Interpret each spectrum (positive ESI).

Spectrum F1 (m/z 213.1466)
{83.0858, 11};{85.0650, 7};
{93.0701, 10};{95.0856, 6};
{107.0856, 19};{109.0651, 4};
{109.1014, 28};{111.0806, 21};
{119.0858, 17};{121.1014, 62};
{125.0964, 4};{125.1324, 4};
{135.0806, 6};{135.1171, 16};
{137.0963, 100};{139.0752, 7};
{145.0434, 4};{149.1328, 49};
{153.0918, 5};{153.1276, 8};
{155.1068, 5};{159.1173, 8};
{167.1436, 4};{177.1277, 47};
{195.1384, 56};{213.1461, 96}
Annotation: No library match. Formula: undetermined. By mass alone: 137.0963 C9H13O+. Eluted at 6.7 min.

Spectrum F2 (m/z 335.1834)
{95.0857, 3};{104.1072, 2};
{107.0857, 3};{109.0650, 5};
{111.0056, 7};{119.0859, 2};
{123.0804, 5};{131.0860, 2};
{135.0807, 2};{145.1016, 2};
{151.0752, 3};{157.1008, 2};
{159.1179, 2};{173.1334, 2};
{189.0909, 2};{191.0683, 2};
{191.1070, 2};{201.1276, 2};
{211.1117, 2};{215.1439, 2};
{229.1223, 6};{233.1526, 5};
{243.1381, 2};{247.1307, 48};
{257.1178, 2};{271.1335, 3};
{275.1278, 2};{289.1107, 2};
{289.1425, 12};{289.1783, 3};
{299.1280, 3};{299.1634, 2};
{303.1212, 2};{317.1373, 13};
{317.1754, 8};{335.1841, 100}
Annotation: Likely formula C17H28O5 ([M+Na]+, ion C17H28NaO5+). Eluted at 6.7 min.
Assigned peaks: 335.1841 C17H28NaO5+ (precursor); 289.1783 C16H26NaO3+; 289.1425 C15H22NaO4+; 247.1307 C13H20NaO3+; 243.1381 C16H19O2+; 229.1223 C15H17O2+; 215.1439 C15H19O+; 211.1117 C15H15O+; 201.1276 C14H17O+; 191.1070 C12H15O2+; 191.0683 C9H12NaO3+; 173.1334 C13H17+; 159.1179 C12H15+; 157.1008 C12H13+; 151.0752 C9H11O2+; 145.1016 C11H13+; 135.0807 C9H11O+; 131.0860 C10H11+; 123.0804 C8H11O+; 119.0859 C9H11+; 111.0056 C3H4NaO3+; 109.0650 C7H9O+; 107.0857 C8H11+; 95.0857 C7H11+
Ranked candidates for C17H28O5 [M+Na]+: Arteether, CCOC1OC2OC3(C)CCC4C(C)CCC(C1C)C24OO3: 0.15; CCC1OC2OC3(C)CCC4C(C)CCC(C1(C)O)C24OO3: 0.06; CC1CCC2C(C)C(CCO)OC3OC4(C)CCC1C32OO4: 0.04; something else: 0.75

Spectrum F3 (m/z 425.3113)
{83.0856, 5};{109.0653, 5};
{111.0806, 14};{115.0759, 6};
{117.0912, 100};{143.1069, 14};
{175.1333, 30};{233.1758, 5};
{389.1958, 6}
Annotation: Tentatively PPG (7), CC(O)COC(C)COC(C)COC(C)COC(C)COC(C)COC(C)CO (C21H44O8, [M+H]+). Class: Organooxygen compounds. Eluted at 7.1 min.
Assigned peaks: 233.1758 C12H25O4+; 175.1333 C9H19O3+; 143.1069 C8H15O2+; 117.0912 C6H13O2+; 115.0759 C6H11O2+; 111.0806 C7H11O+; 109.0653 C7H9O+; 83.0856 C6H11+
Ranked candidates for C21H44O8 [M+H]+: PPG (7), CC(O)COC(C)COC(C)COC(C)COC(C)COC(C)COC(C)CO: 0.66; CC(O)COCC(C)OCC(C)OCC(C)OCC(C)OCC(C)OCC(C)O: 0.07; OCCCOCCCOCCCOCCCOCCCOCCCOCCCO: 0.06; something else: 0.21

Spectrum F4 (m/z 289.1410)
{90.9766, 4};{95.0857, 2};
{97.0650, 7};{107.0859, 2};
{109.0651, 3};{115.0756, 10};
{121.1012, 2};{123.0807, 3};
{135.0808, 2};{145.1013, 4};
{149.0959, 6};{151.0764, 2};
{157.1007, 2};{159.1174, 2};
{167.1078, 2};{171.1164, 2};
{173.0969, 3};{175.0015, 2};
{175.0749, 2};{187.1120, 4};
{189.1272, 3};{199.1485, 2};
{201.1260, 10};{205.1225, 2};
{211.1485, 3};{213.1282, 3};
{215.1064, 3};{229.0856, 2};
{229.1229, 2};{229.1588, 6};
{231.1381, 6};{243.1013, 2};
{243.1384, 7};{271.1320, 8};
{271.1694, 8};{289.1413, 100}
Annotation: Likely formula C15H22O4 ([M+Na]+, ion C15H22NaO4+). Eluted at 7.0 min.
Assigned peaks: 289.1413 C15H22NaO4+ (precursor); 271.1320 C15H20NaO3+; 231.1381 C15H19O2+; 229.1229 C15H17O2+; 215.1064 C14H15O2+; 213.1282 C15H17O+; 205.1225 C13H17O2+; 201.1260 C12H18NaO+; 189.1272 C13H17O+; 187.1120 C13H15O+; 175.0749 C11H11O2+; 173.0969 C12H13O+; 171.1164 C13H15+; 167.1078 C10H15O2+; 159.1174 C12H15+; 157.1007 C12H13+; 151.0764 C9H11O2+; 149.0959 C10H13O+; 145.1013 C11H13+; 135.0808 C9H11O+; 123.0807 C8H11O+; 121.1012 C9H13+; 115.0756 C6H11O2+; 109.0651 C7H9O+; 107.0859 C8H11+; 97.0650 C6H9O+; 95.0857 C7H11+

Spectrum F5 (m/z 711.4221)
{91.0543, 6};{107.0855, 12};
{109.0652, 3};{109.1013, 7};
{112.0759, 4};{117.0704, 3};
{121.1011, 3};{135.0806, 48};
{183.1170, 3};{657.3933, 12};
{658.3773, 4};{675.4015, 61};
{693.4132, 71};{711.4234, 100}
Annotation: Ion formula probably C40H59N2O9+. Eluted at 6.8 min.
Assigned peaks: 711.4234 C40H59N2O9+ (precursor); 693.4132 C40H57N2O8+; 675.4015 C40H55N2O7+; 658.3773 C40H52NO7+; 657.3933 C40H53N2O6+; 183.1170 C14H15+; 135.0806 C9H11O+; 121.1011 C9H13+; 117.0704 C9H9+; 112.0759 C6H10NO+; 109.1013 C8H13+; 109.0652 C7H9O+; 107.0855 C8H11+; 91.0543 C7H7+

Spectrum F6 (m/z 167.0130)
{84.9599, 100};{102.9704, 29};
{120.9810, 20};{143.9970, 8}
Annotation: Likely inorganic or metal-containing ion. Eluted at 6.8 min.

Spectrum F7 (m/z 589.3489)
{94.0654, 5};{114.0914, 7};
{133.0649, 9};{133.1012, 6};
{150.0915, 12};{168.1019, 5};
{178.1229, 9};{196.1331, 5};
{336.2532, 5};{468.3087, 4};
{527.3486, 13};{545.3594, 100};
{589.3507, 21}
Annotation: Ion formula probably C32H49N2O8+. Eluted at 6.9 min.
Assigned peaks: 589.3507 C32H49N2O8+ (precursor); 545.3594 C31H49N2O6+; 527.3486 C31H47N2O5+; 336.2532 C20H34NO3+; 196.1331 C11H18NO2+; 178.1229 C11H16NO+; 168.1019 C9H14NO2+; 150.0915 C9H12NO+; 133.1012 C10H13+; 133.0649 C9H9O+; 114.0914 C6H12NO+; 94.0654 C6H8N+

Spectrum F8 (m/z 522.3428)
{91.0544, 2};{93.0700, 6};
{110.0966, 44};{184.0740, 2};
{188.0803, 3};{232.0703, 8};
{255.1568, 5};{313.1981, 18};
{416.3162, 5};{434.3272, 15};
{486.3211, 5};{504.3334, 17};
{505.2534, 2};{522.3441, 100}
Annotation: Likely formula C29H47NO7 ([M+H]+, ion C29H48NO7+). A better scan would help confirm this. Eluted at 7.0 min.
Assigned peaks: 522.3441 C29H48NO7+ (precursor); 504.3334 C29H46NO6+; 486.3211 C29H44NO5+; 434.3272 C26H44NO4+; 416.3162 C26H42NO3+; 110.0966 C7H12N+; 93.0700 C7H9+; 91.0544 C7H7+

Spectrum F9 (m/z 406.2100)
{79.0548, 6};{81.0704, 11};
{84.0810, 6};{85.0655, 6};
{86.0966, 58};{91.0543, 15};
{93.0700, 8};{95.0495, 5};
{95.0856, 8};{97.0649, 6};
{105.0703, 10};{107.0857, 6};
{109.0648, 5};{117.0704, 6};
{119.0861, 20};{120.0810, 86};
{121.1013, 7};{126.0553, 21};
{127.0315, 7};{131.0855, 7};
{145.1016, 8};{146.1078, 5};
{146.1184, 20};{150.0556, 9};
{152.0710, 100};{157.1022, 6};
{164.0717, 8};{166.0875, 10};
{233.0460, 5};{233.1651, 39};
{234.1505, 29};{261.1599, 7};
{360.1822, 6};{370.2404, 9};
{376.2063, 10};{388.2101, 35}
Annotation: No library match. Formula: undetermined. By mass alone: 152.0710 C8H10NO2+, 146.1184 C7H16NO2+, 145.1016 C11H13+, 131.0855 C10H11+, 126.0553 C6H8NO2+, 121.1013 C9H13+, 120.0810 C8H10N+, 119.0861 C9H11+, 117.0704 C9H9+, 109.0648 C7H9O+, 107.0857 C8H11+, 105.0703 C8H9+, 97.0649 C6H9O+, 95.0856 C7H11+, 95.0495 C6H7O+, 93.0700 C7H9+, 91.0543 C7H7+, 86.0966 C5H12N+, 85.0655 C5H9O+, 84.0810 C5H10N+, 81.0704 C6H9+, 79.0548 C6H7+. Eluted at 6.7 min.

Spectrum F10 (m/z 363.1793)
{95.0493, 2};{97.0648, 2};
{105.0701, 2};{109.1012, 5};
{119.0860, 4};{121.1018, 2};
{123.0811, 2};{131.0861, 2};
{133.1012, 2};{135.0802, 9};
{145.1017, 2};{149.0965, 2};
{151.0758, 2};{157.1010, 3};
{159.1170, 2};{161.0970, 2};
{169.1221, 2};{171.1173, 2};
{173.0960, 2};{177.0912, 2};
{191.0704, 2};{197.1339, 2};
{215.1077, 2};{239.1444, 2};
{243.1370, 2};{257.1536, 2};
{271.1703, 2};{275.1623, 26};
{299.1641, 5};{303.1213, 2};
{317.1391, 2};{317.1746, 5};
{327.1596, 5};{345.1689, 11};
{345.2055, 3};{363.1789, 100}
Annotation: Likely formula C20H26O6 ([M+H]+, ion C20H27O6+). A better scan would help confirm this. Eluted at 7.0 min.
Assigned peaks: 363.1789 C20H27O6+ (precursor); 345.1689 C20H25O5+; 327.1596 C20H23O4+; 317.1746 C19H25O4+; 317.1391 C18H21O5+; 299.1641 C19H23O3+; 271.1703 C18H23O2+; 257.1536 C17H21O2+; 239.1444 C17H19O+; 215.1077 C14H15O2+; 191.0704 C11H11O3+; 177.0912 C11H13O2+; 173.0960 C12H13O+; 171.1173 C13H15+; 169.1221 C10H17O2+; 161.0970 C11H13O+; 159.1170 C12H15+; 157.1010 C12H13+; 151.0758 C9H11O2+; 149.0965 C10H13O+; 145.1017 C11H13+; 135.0802 C9H11O+; 133.1012 C10H13+; 131.0861 C10H11+; 123.0811 C8H11O+; 121.1018 C9H13+; 119.0860 C9H11+; 109.1012 C8H13+; 105.0701 C8H9+; 97.0648 C6H9O+; 95.0493 C6H7O+

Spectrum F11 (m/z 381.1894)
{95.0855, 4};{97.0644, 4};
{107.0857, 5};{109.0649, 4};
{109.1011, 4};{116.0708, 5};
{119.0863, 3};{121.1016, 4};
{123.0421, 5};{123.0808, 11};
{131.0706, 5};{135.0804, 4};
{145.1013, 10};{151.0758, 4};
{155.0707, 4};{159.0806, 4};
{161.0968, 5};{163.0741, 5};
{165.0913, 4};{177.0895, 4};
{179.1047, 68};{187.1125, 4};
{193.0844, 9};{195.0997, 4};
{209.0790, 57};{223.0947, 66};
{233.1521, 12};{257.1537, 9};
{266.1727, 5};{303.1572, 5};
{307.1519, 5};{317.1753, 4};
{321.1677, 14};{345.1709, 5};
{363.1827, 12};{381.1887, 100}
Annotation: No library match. Ranked ion formulas (unconfirmed): C18H30NaO7+, score 0.20. Losses from the precursor: C2H4O2 to 321.1677. By mass alone: 155.0707 C8H11O3+, 145.1013 C11H13+, 135.0804 C9H11O+, 131.0706 C6H11O3+, 123.0808 C8H11O+, 121.1016 C9H13+, 119.0863 C9H11+, 116.0708 C5H10NO2+, 109.1011 C8H13+, 109.0649 C7H9O+, 107.0857 C8H11+, 95.0855 C7H11+. Eluted at 7.1 min.

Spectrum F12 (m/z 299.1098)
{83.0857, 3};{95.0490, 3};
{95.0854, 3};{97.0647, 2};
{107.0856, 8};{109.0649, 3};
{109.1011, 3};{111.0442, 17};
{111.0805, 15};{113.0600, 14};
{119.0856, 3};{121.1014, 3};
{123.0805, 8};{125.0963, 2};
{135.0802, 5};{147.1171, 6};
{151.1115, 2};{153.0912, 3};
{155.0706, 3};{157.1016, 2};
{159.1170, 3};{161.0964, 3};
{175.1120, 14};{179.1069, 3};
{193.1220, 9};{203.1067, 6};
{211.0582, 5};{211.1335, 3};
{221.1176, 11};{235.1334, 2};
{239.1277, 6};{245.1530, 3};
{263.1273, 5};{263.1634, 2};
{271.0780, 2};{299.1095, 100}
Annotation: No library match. Formula: undetermined. Losses from the precursor: C2H4 to 271.0780. By mass alone: 159.1170 C12H15+, 157.1016 C12H13+, 155.0706 C8H11O3+, 147.1171 C11H15+, 125.0963 C8H13O+, 123.0805 C8H11O+, 121.1014 C9H13+, 119.0856 C9H11+, 113.0600 C6H9O2+, 111.0805 C7H11O+, 111.0442 C6H7O2+, 109.1011 C8H13+, 109.0649 C7H9O+, 107.0856 C8H11+, 97.0647 C6H9O+, 95.0854 C7H11+, 95.0490 C6H7O+, 83.0857 C6H11+. Eluted at 6.8 min.

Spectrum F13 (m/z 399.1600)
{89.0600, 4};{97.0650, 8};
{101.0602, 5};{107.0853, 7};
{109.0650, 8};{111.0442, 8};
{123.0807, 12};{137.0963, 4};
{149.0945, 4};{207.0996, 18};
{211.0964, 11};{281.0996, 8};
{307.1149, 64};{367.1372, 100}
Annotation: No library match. Formula: undetermined. By mass alone: 123.0807 C8H11O+, 111.0442 C6H7O2+, 109.0650 C7H9O+, 107.0853 C8H11+, 97.0650 C6H9O+. Eluted at 6.8 min.

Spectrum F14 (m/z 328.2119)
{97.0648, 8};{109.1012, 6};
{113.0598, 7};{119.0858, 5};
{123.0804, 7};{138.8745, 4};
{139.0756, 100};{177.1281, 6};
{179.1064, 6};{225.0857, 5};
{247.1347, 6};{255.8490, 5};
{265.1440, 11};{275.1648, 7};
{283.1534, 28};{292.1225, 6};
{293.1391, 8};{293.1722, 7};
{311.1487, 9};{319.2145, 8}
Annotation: Ion formula probably C17H30NO5+. Eluted at 6.8 min.
Assigned peaks: 283.1534 C15H23O5+; 275.1648 C17H23O3+; 265.1440 C15H21O4+; 179.1064 C11H15O2+; 177.1281 C12H17O+; 139.0756 C8H11O2+; 123.0804 C8H11O+; 119.0858 C9H11+; 113.0598 C6H9O2+; 109.1012 C8H13+; 97.0648 C6H9O+

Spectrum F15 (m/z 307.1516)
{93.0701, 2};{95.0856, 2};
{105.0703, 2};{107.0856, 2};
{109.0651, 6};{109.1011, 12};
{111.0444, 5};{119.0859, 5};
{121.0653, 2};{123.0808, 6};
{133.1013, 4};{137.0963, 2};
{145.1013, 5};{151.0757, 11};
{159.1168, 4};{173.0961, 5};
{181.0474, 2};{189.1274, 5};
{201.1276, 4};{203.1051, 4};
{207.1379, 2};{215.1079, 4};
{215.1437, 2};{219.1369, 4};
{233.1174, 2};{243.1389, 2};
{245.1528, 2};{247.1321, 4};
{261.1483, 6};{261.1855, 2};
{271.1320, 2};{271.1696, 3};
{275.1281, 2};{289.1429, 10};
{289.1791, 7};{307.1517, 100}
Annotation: Ion formula probably C15H24NaO5+. Eluted at 6.8 min.
Assigned peaks: 307.1517 C15H24NaO5+ (precursor); 233.1174 C14H17O3+; 215.1437 C15H19O+; 215.1079 C14H15O2+; 207.1379 C13H19O2+; 203.1051 C11H16NaO2+; 201.1276 C14H17O+; 189.1274 C13H17O+; 181.0474 C7H10NaO4+; 173.0961 C12H13O+; 159.1168 C12H15+; 151.0757 C9H11O2+; 145.1013 C11H13+; 137.0963 C9H13O+; 133.1013 C10H13+; 123.0808 C8H11O+; 121.0653 C8H9O+; 119.0859 C9H11+; 111.0444 C6H7O2+; 109.1011 C8H13+; 109.0651 C7H9O+; 107.0856 C8H11+; 105.0703 C8H9+; 95.0856 C7H11+; 93.0701 C7H9+

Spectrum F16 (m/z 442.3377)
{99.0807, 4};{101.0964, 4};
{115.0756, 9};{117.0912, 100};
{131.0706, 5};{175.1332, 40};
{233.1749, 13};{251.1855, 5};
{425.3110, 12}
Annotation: [M+NH4]+ of C21H44O8, probably PPG (7), CC(O)COC(C)COC(C)COC(C)COC(C)COC(C)COC(C)CO. Class: Organooxygen compounds. Eluted at 7.0 min.
Assigned peaks: 425.3110 C21H45O8+; 251.1855 C12H27O5+; 233.1749 C12H25O4+; 175.1332 C9H19O3+; 131.0706 C6H11O3+; 117.0912 C6H13O2+; 115.0756 C6H11O2+; 101.0964 C6H13O+; 99.0807 C6H11O+
Ranked candidates for C21H44O8 [M+NH4]+: PPG (7), CC(O)COC(C)COC(C)COC(C)COC(C)COC(C)COC(C)CO: 0.76; CC(O)COCC(C)OCC(C)OCC(C)OCC(C)OCC(C)OCC(C)O: 0.04; something else: 0.20

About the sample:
Organism: Pseudo-nitzschia multiseries
MS platform: Q-Exactive
Sample metadata: material: culture dissolved organic matter; extract: unfiltered
Dataset: Pseudonitzschia Metabolomes
